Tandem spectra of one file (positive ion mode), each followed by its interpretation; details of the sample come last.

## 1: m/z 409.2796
intense [> 20 %]: m/z 207.114 [C11H15N2O2+] 308.197 [C16H26N3O3+] 374.246 [C21H32N3O3+] 392.255 [C21H34N3O4+]
moderate [5–20 %]: m/z 57.072 363.102
faint [≤ 5 %]: m/z 123.055 [C6H7N2O+] 224.133 224.147 261.039 261.056 274.794
ID: Best ion formula, uncertain: C21H37N4O4+. Eluted at 28.4 min.
Possible structures for C21H33N3O4 [M+NH4]+ (probability): CC(C)(C)C(=O)Nc1cc(NC(=O)C(C)(C)C)c(O)c(NC(=O)C(C)(C)C)c1 (in silico) (17%) | something else (83%)

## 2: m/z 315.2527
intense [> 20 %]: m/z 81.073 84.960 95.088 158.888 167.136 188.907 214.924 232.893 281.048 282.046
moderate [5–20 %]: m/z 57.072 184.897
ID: Best ion formula, uncertain: C18H35O4+. This spectrum alone may not be enough to confirm it. Much of the strong signal is not assigned to this ion. Eluted at 28.4 min.

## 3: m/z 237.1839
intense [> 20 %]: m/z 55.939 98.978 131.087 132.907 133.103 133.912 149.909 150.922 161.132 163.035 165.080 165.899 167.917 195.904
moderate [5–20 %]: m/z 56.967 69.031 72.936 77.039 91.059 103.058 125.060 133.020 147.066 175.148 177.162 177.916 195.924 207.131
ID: Best ion formula, uncertain: C15H25O2+. This spectrum alone may not be enough to confirm it. Much of the strong signal is not assigned to this ion. Eluted at 28.6 min.

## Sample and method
Source given for the study: vinegar
Mass spectrometer: Agilent 5977B,  TripleTOF5600
Material: commercial vinegar
Study: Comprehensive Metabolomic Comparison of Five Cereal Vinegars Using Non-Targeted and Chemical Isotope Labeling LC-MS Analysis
